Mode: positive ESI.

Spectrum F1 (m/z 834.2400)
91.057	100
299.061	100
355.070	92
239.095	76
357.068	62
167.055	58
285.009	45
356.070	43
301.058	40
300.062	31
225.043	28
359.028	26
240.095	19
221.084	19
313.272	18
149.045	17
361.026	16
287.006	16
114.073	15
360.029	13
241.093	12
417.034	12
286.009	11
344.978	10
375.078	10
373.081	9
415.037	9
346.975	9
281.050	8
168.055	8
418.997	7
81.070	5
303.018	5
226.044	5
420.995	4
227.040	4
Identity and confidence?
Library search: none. No confident formula. By mass alone: 168.055 C10H6N3+, 81.070 C6H9+. It comes off at 12.4 min.

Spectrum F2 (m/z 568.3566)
439.203	100	C26H32O4P+
495.265	61	C30H40O4P+ loss of C4H11N
327.077	54	C18H16O4P+
383.140	53	C22H24O4P+
551.327	25	C34H48O4P+ loss of NH3
457.348	24
119.085	7	C9H11+
109.101	4
488.361	4
135.117	4
159.117	3
107.085	3
133.101	3
282.278	3
105.070	3
145.100	3
95.086	3
81.070	3
Annotation?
Likely formula C34H47O4P ([M+NH4]+, ion C34H51NO4P+). It comes off at 12.6 min.
Possible structures for C34H47O4P [M+NH4]+ (probability): bis(2,4-ditert-butylphenyl) phenyl phosphate, CC(C)(C)c1ccc(OP(=O)(Oc2ccccc2)Oc2ccc(C(C)(C)C)cc2C(C)(C)C)c(C(C)(C)C)c1 (0.22); CC(C)(C)c1ccc(OP(=O)(Oc2ccc(C(C)(C)C)cc2)Oc2ccc(C(C)(C)C)cc2C(C)(C)C)cc1 (in silico) (0.12); not listed (0.66)

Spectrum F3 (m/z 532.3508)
89.060	100	C4H9O2+
435.367	90	C24H51O6+ loss of H3NO3S
133.086	64
239.149	30	C10H23O6+
85.101	16	C6H13+
177.112	13	C8H17O4+
83.086	4	C6H11+
97.101	4
285.278	3
What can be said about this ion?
Tentatively CCCCCCCCCCCCCCOCCOCCOCCOCCOCCOS(=O)(=O)O or a related isomer (C24H50O9S, [M+NH4]+). Class: Organic sulfuric acids and derivatives. It comes off at 12.7 min.
Possible structures for C24H50O9S [M+NH4]+ (probability): CCCCCCCCCCCCCCOCCOCCOCCOCCOCCOS(=O)(=O)O (0.57); not listed (0.43)

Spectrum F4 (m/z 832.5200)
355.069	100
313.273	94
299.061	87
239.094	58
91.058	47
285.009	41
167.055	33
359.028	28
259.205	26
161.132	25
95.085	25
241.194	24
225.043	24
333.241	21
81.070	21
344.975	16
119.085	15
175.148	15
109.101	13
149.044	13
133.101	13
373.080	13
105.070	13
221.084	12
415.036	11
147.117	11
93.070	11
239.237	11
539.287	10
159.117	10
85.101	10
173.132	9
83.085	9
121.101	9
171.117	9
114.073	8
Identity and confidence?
Likely siloxane background ion. It comes off at 13.0 min.

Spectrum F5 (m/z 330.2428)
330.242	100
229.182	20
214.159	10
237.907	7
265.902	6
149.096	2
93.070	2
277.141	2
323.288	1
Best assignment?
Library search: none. No confident formula. By mass alone: 149.096 C10H13O+, 93.070 C7H9+. It comes off at 13.7 min.
